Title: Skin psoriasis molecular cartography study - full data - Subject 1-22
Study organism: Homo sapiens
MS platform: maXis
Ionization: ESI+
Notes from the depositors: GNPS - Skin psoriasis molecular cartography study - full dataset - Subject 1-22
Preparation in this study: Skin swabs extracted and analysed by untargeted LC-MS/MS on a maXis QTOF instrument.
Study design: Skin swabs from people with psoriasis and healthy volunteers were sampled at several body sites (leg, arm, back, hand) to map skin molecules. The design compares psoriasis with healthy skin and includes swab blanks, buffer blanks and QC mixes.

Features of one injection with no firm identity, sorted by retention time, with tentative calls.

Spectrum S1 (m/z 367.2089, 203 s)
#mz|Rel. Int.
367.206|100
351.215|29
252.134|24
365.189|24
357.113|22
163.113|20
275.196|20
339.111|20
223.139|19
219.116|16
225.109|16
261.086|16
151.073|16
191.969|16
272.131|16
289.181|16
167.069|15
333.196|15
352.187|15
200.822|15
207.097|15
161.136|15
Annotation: Best ion formula, uncertain: C18H32NaO6+. A better scan would help confirm this.

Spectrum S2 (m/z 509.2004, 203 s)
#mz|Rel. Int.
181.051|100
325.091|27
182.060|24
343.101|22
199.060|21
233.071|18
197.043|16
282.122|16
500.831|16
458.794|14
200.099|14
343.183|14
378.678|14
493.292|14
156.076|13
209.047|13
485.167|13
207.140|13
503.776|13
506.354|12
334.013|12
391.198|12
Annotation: Best ion formula, uncertain: C25H33O11+. Much of the strong signal is not assigned to this ion.

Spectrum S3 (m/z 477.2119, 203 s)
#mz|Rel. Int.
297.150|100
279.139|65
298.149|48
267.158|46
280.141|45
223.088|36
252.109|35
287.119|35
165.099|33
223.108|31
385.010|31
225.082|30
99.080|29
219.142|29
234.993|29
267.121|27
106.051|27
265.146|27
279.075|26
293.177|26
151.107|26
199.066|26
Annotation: Best ion formula, uncertain: C25H33O9+. A better scan would help confirm this. Much of the strong signal is not assigned to this ion.

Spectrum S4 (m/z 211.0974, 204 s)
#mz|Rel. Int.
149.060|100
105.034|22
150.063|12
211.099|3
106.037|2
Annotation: [M+H]+ of C11H14O4, probably 2-(2-Hydroxyethoxy)ethyl benzoate, O=C(OCCOCCO)c1ccccc1. Class: Benzene and substituted derivatives. Estimated probability 0.76.
Ranked candidates for C11H14O4 [M+H]+: 2-(2-Hydroxyethoxy)ethyl benzoate, O=C(OCCOCCO)c1ccccc1 0.76; other 0.24
Assigned peaks: 105.034 = C7H5O+ benzoyl; 149.060 = C9H9O2+

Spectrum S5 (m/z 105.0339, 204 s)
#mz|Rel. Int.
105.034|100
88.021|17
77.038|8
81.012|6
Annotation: The ion is C7H5O+. A better scan would help confirm this.

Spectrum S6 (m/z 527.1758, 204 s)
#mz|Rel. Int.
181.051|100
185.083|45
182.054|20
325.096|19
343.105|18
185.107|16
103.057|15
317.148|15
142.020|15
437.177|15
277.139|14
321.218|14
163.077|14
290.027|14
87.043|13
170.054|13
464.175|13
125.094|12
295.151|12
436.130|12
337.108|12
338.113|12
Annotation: The ion is C24H31O13+. A better scan would help confirm this.

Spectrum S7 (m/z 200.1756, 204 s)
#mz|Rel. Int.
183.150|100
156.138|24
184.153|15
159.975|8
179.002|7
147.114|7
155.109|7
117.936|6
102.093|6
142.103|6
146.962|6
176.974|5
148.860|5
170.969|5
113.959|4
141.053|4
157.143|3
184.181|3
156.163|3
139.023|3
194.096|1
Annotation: Best ion formula, uncertain: C10H22N3O+. This ion alone may not settle the call. Estimated probability 0.71.
Assigned peaks: 156.138 = C9H18NO+; 183.150 = C10H19N2O+

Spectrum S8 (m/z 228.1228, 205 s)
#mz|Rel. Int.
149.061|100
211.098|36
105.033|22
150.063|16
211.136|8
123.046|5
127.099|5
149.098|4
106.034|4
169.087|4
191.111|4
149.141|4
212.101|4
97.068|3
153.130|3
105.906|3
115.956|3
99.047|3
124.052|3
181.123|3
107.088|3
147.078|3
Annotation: [M+NH4]+ of C11H14O4, probably 2-(2-Hydroxyethoxy)ethyl benzoate, O=C(OCCOCCO)c1ccccc1. Class: Benzene and substituted derivatives. Estimated probability 0.73.
Ranked candidates for C11H14O4 [M+NH4]+: 2-(2-Hydroxyethoxy)ethyl benzoate, O=C(OCCOCCO)c1ccccc1 0.73; other 0.27
Assigned peaks: 105.033 = C7H5O+ benzoyl; 149.061 = C9H9O2+; 211.098 = C11H15O4+
